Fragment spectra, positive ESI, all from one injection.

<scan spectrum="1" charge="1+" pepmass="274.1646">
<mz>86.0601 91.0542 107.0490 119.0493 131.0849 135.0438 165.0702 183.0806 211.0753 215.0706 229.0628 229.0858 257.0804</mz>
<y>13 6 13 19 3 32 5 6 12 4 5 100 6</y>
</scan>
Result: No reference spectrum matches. Formula: undetermined. Fragments with one fitting formula: 86.0601 C4H8NO+. RT = 3.0 min

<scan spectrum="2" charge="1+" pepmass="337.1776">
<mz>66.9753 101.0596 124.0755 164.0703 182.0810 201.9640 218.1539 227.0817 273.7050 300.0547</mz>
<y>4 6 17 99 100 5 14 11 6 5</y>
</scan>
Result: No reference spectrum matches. Formula: undetermined. Fragments with one fitting formula: 124.0755 C7H10NO+, 101.0596 C5H9O2+. RT = 3.3 min

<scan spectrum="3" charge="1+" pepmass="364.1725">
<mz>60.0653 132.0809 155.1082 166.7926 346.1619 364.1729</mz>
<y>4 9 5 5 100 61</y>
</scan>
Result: Tentative composition C17H27NNaO6+. (p = 0.83). RT = 3.5 min.
Annotated peaks: 132.0809: C9H10N+; 346.1619: C17H25NNaO5+ (H2O lost); 364.1729: precursor

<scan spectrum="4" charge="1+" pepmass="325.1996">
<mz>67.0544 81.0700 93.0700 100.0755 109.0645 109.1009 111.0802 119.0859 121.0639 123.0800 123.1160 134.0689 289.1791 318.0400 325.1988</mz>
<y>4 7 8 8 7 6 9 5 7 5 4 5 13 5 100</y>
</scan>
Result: Tentative composition C18H29O5+. A better scan would help confirm this. (p = 0.82). RT = 3.5 min.
Annotated peaks: 67.0544: C5H7+; 81.0700: C6H9+; 93.0700: C7H9+; 109.0645: C7H9O+; 109.1009: C8H13+; 111.0802: C7H11O+; 119.0859: C9H11+; 121.0639: C8H9O+; 123.0800: C8H11O+; 123.1160: C9H15+; 289.1791: C18H25O3+ (2 H2O lost); 325.1988: precursor

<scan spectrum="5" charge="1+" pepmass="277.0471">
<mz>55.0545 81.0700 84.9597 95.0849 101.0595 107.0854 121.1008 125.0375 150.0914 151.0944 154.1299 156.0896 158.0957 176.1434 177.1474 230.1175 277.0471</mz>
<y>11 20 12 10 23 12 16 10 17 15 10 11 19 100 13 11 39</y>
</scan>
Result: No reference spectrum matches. Formula: undetermined. Fragments with one fitting formula: 121.1008 C9H13+, 107.0854 C8H11+, 101.0595 C5H9O2+, 81.0700 C6H9+, 55.0545 C4H7+. RT = 3.6 min

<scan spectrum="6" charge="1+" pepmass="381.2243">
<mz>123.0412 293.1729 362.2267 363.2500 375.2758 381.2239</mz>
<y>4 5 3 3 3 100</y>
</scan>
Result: Tentative composition C19H34NaO6+. A better scan would help confirm this. RT = 4.6 min

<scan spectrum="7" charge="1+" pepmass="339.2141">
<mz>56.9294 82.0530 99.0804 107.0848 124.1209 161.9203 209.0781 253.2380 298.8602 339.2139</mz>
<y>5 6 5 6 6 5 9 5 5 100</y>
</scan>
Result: Tentative composition C17H32NaO5+. A better scan would help confirm this. RT = 4.6 min

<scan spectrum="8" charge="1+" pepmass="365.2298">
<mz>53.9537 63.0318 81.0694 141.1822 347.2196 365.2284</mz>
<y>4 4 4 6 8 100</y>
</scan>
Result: Tentative composition C19H34NaO5+. Another ion of the same compound would help confirm this. RT = 5.3 min

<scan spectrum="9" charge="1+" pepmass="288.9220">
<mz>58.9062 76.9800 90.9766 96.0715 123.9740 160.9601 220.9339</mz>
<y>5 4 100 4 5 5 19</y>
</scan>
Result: Reads as inorganic or metal-containing ion. (p = 0.65). RT = 6.7 min

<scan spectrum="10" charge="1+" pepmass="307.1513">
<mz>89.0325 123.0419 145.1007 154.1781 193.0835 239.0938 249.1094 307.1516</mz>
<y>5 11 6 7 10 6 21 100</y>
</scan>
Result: Tentative composition C15H24NaO5+. (p = 0.82). RT = 9.1 min.
Annotated peaks: 123.0419: C5H8NaO2+ (C10H16O3 lost); 145.1007: C11H13+ (C4H11NaO5 lost); 193.0835: C9H14NaO3+ (C6H10O2 lost); 249.1094: C12H18NaO4+ (C3H6O lost); 307.1516: precursor

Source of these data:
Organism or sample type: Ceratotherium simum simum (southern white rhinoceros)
MS platform: Q Exactive
Preparation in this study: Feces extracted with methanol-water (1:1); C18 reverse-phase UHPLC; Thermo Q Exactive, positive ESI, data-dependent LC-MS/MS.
Setting: zoo
Health: healthy
Sex: female
Method: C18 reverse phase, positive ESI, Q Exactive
Material: feces
Extract: methanol-water (1:1)
Latitude and longitude as deposited: 32.88 N, 117.23 W
Study: SD Zoo - Rhino fecal samples 2019
